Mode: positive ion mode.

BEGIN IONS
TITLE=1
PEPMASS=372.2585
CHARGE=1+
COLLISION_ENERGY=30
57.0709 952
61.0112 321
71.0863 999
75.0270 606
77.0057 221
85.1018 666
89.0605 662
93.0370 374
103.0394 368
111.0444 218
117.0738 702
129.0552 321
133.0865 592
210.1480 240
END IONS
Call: Best ion formula, uncertain: C16H38NO8+. The call may need more than this one scan. RT = 6.9 min.
Structure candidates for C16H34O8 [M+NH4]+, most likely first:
  CCOCCOCCOCCOCCOCCOCCOCCO: 45%
  other: 55%
Fragment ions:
  133.0865 C6H13O3+
  129.0552 C6H9O3+
  111.0444 C6H7O2+
  103.0394 C4H7O3+
  89.0605 C4H9O2+
  85.1018 C6H13+
  71.0863 C5H11+
  57.0709 C4H9+

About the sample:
Sample origin: Homo sapiens
Instrument: Agilent 6545 QTOF
Preparation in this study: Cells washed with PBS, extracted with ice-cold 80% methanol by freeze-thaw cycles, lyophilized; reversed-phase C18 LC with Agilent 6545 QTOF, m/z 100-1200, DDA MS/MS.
Sample: strain: MDA-MB-231; genotype: control (empty vector); extract: 80% methanol; material: breast cancer cells; chromatography: Reversed phase; Agilent InfityLab Poroshell 120 SB-C18 (100 x 2.1mm, 2.7um)
Title: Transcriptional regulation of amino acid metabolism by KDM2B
